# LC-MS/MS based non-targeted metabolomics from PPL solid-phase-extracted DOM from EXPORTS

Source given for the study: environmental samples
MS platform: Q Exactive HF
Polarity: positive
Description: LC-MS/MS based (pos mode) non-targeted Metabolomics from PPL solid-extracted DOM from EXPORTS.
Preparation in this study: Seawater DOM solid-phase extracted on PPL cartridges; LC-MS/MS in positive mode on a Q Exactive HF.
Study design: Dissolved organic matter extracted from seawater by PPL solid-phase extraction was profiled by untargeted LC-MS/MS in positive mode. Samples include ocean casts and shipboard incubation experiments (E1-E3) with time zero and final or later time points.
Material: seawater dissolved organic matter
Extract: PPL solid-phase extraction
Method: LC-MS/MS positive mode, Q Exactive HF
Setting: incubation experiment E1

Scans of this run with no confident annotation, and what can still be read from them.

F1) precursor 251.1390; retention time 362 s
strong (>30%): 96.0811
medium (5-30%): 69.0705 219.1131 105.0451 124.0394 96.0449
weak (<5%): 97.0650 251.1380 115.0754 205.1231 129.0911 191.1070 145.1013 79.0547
Tentatively methyl 6-(pyridine-2-carbonylamino)hexanoate, COC(=O)CCCCCNC(=O)c1ccccn1 or a related isomer (C13H18N2O3, [M+H]+).
Assigned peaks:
  251.1380: C13H19N2O3+ (precursor)
  219.1131: C12H15N2O2+ (CH4O lost)
  124.0394: C6H6NO2+ (C7H13NO lost)
  105.0451: C6H5N2+ (C7H14O3 lost)
  97.0650: C6H9O+ (C7H10N2O2 lost)
  96.0811: C6H10N+ (C7H9NO3 lost)
  96.0449: C5H6NO+ (C8H13NO2 lost)
  69.0705: C5H9+ (C8H10N2O3 lost)
Candidates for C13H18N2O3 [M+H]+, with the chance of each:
  methyl 6-(pyridine-2-carbonylamino)hexanoate, COC(=O)CCCCCNC(=O)c1ccccn1 41%
  not listed 59%

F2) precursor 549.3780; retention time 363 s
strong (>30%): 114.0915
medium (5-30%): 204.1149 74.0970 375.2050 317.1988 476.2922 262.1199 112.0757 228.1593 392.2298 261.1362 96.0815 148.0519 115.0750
Low-mass fragments fit 114.0915 C6H12NO+, 112.0757 C6H10NO+, 74.0970 C4H12N+.

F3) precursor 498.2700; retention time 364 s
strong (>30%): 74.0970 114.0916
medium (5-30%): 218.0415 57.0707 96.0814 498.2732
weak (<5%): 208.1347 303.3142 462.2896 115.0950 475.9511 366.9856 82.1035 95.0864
Ion formula probably C25H40NO9+. Another ion of the same compound would help confirm this.
Assigned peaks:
  498.2732: C25H40NO9+ (precursor)
  208.1347: C12H18NO2+
  114.0916: C6H12NO+
  96.0814: C6H10N+
  74.0970: C4H12N+
  57.0707: C4H9+

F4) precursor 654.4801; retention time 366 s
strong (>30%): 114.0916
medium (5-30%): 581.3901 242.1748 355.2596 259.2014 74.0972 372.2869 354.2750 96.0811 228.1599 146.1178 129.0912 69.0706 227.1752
Low-mass fragments fit 146.1178 C7H16NO2+, 129.0912 C7H13O2+, 114.0916 C6H12NO+, 96.0811 C6H10N+.

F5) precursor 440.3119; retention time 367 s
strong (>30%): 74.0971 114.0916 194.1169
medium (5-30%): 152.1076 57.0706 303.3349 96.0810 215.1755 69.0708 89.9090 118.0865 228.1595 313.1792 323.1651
Low-mass fragments fit 152.1076 C9H14NO+, 118.0865 C5H12NO2+, 114.0916 C6H12NO+, 96.0810 C6H10N+, 74.0971 C4H12N+.

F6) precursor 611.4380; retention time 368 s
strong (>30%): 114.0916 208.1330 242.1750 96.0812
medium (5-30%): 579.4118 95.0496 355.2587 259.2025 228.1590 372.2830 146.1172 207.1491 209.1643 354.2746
Ion formula probably C32H59N4O7+.
Assigned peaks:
  579.4118: C31H55N4O6+ (CH4O lost)
  259.2025: C13H27N2O3+
  242.1750: C13H24NO3+
  208.1330: C12H18NO2+
  207.1491: C12H19N2O+
  146.1172: C7H16NO2+
  114.0916: C6H12NO+
  96.0812: C6H10N+
  95.0496: C6H7O+

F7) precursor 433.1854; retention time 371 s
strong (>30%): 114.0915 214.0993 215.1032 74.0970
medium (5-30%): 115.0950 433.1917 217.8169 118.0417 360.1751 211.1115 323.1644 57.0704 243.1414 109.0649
Low-mass fragments fit 114.0915 C6H12NO+, 109.0649 C7H9O+, 74.0970 C4H12N+, 57.0704 C4H9+.

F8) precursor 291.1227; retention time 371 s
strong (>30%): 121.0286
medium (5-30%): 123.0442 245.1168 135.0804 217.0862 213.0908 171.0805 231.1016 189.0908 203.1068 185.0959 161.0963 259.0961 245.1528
Ion C16H19O5+, likely [M+H]+ of C16H18O5; structure open.
Assigned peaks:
  231.1016: C14H15O3+ (C2H4O2 lost)
  217.0862: C13H13O3+ (C3H6O2 lost)
  213.0908: C14H13O2+ (C2H6O3 lost)
  203.1068: C13H15O2+ (C3H4O3 lost)
  189.0908: C12H13O2+ (C4H6O3 lost)
  185.0959: C13H13O+ (C3H6O4 lost)
  171.0805: C12H11O+ (C4H8O4 lost)
  161.0963: C11H13O+ (C5H6O4 lost)
  135.0804: C9H11O+ (C7H8O4 lost)
  123.0442: C7H7O2+ (C9H12O3 lost)
  121.0286: C7H5O2+ (C9H14O3 lost)

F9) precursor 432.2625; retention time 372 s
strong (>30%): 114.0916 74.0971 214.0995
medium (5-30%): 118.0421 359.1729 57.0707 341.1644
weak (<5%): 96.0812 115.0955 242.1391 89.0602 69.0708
Low-mass fragments fit 114.0916 C6H12NO+, 74.0971 C4H12N+.

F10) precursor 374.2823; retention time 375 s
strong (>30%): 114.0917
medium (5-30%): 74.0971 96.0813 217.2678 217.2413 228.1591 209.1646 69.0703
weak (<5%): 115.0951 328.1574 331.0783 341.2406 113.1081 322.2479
Low-mass fragments fit 114.0917 C6H12NO+, 96.0813 C6H10N+, 74.0971 C4H12N+, 69.0703 C5H9+. Candidate ion formulas, none certain: C21H41ClNO2+ 0.13.

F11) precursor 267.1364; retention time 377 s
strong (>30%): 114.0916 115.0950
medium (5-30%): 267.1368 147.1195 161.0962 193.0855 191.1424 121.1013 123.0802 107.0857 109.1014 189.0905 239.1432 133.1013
Low-mass fragments fit 161.0962 C11H13O+, 133.1013 C10H13+, 121.1013 C9H13+, 114.0916 C6H12NO+, 109.1014 C8H13+, 107.0857 C8H11+.

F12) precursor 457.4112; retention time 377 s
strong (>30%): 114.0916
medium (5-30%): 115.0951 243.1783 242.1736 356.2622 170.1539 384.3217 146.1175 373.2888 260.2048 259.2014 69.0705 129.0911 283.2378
Low-mass fragments fit 170.1539 C10H20NO+, 146.1175 C7H16NO2+, 129.0911 C7H13O2+, 114.0916 C6H12NO+, 69.0705 C5H9+. Candidate ion formulas, none certain: C25H53N4O3+ 0.12.

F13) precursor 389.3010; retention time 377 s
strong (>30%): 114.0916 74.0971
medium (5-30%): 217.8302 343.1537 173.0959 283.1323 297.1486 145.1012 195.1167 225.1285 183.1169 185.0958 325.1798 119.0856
Low-mass fragments fit 145.1012 C11H13+, 119.0856 C9H11+, 114.0916 C6H12NO+, 74.0971 C4H12N+. Candidate ion formulas, none certain: C20H41N2O5+ 0.39.

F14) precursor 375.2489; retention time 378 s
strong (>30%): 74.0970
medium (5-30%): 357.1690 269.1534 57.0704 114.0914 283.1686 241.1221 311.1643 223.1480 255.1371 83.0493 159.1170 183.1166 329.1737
Ion formula probably C18H35N2O6+. Another ion of the same compound would help confirm this.
Assigned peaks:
  183.1166: C14H15+ (C4H20N2O6 lost)
  159.1170: C12H15+
  114.0914: C6H12NO+
  83.0493: C5H7O+
  74.0970: C4H12N+
  57.0704: C4H9+

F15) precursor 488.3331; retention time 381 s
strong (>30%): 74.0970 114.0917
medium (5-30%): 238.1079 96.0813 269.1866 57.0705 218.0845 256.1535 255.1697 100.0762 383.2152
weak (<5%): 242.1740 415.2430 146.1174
Low-mass fragments fit 114.0917 C6H12NO+, 100.0762 C5H10NO+, 96.0813 C6H10N+, 74.0970 C4H12N+, 57.0705 C4H9+.

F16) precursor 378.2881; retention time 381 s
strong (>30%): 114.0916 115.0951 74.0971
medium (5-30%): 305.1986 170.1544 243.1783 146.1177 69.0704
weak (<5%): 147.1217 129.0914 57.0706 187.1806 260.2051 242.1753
Low-mass fragments fit 170.1544 C10H20NO+, 146.1177 C7H16NO2+, 114.0916 C6H12NO+, 74.0971 C4H12N+, 69.0704 C5H9+.

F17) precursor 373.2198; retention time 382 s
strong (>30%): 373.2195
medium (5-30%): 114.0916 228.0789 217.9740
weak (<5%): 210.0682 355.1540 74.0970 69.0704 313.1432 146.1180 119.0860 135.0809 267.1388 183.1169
Low-mass fragments fit 146.1180 C7H16NO2+, 135.0809 C9H11O+, 119.0860 C9H11+, 114.0916 C6H12NO+, 74.0970 C4H12N+, 69.0704 C5H9+.

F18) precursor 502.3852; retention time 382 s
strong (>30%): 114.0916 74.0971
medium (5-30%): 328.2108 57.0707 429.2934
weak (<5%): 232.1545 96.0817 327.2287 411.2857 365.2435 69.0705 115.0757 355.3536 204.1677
Low-mass fragments fit 114.0916 C6H12NO+, 74.0971 C4H12N+. Candidate ion formulas, none certain: C26H52N3O6+ 0.31.

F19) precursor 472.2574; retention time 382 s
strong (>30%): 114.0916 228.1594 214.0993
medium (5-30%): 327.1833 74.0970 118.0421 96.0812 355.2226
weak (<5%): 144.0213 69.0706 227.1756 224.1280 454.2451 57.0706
Low-mass fragments fit 114.0916 C6H12NO+, 96.0812 C6H10N+, 74.0970 C4H12N+.

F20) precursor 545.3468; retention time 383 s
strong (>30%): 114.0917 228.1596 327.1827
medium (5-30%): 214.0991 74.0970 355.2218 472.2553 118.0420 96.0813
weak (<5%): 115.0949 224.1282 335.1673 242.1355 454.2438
Low-mass fragments fit 114.0917 C6H12NO+, 96.0813 C6H10N+, 74.0970 C4H12N+.

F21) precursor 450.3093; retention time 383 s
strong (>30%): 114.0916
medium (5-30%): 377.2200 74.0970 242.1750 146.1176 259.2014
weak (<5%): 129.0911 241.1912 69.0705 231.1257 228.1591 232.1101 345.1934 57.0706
Low-mass fragments fit 146.1176 C7H16NO2+, 114.0916 C6H12NO+, 74.0970 C4H12N+.

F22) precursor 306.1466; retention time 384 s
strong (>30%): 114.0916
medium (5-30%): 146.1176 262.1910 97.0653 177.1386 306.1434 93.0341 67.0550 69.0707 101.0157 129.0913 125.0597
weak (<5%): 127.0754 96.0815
Ion formula probably C14H25ClNO4+.
Assigned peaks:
  146.1176: C7H16NO2+ (C7H9ClO2 lost)
  129.0913: C7H13O2+ (C7H12ClNO2 lost)
  127.0754: C7H11O2+ (C7H14ClNO2 lost)
  125.0597: C7H9O2+ (C7H16ClNO2 lost)
  114.0916: C6H12NO+ (C8H13ClO3 lost)
  101.0157: C5H6Cl+
  97.0653: C6H9O+
  93.0341: C6H5O+
  69.0707: C5H9+
  67.0550: C5H7+

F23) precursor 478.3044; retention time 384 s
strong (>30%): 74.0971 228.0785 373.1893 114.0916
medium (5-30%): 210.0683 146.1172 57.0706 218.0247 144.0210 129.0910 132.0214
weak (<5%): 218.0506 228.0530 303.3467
Low-mass fragments fit 129.0910 C7H13O2+, 114.0916 C6H12NO+, 74.0971 C4H12N+.

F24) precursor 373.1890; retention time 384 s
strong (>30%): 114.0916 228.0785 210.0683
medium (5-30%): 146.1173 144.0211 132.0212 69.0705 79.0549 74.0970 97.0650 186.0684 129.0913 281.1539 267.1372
Low-mass fragments fit 129.0913 C7H13O2+, 114.0916 C6H12NO+, 97.0650 C6H9O+, 79.0549 C6H7+, 74.0970 C4H12N+, 69.0705 C5H9+.

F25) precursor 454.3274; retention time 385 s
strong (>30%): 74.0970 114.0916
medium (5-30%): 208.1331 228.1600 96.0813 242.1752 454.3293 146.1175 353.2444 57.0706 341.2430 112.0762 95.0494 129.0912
Candidate ion formulas, none certain: C24H44N3O5+ 0.62. Top candidate: [M+H]+ of C24H43N3O5. If C24H44N3O5+: peaks explained: 353.2444 C19H33N2O4+, 242.1752 C13H24NO3+, 228.1600 C12H22NO3+, 208.1331 C12H18NO2+, 146.1175 C7H16NO2+, 129.0912 C7H13O2+, 114.0916 C6H12NO+, 112.0762 C6H10NO+, 96.0813 C6H10N+, 95.0494 C6H7O+, 74.0970 C4H12N+, 57.0706 C4H9+.

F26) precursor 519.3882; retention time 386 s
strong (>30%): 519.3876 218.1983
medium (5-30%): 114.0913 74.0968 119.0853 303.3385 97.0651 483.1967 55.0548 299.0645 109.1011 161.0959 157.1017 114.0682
Ion C27H52N4NaO4+, likely [M+Na]+ of C27H52N4O4; structure open. Another ion of the same compound would help confirm this.
Assigned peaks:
  519.3876: C27H52N4NaO4+ (precursor)
  161.0959: C11H13O+
  157.1017: C12H13+
  119.0853: C9H11+
  114.0913: C6H12NO+
  109.1011: C8H13+
  97.0651: C6H9O+
  74.0968: C4H12N+
  55.0548: C4H7+

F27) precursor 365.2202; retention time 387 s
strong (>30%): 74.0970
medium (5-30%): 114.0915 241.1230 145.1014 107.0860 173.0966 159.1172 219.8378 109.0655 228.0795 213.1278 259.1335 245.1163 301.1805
Low-mass fragments fit 159.1172 C12H15+, 145.1014 C11H13+, 114.0915 C6H12NO+, 109.0655 C7H9O+, 107.0860 C8H11+, 74.0970 C4H12N+.

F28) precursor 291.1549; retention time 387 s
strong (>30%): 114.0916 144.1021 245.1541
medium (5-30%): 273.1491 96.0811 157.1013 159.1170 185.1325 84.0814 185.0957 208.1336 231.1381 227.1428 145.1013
Ion C12H23N2O6+, likely [M+H]+ of C12H22N2O6; structure open.

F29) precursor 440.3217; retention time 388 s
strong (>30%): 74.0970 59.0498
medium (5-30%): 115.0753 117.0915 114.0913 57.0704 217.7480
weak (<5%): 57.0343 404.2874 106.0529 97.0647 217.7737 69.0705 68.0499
Ion formula probably C21H46NO8+.
Assigned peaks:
  117.0915: C6H13O2+
  115.0753: C6H11O2+
  59.0498: C3H7O+
  57.0704: C4H9+
  57.0343: C3H5O+
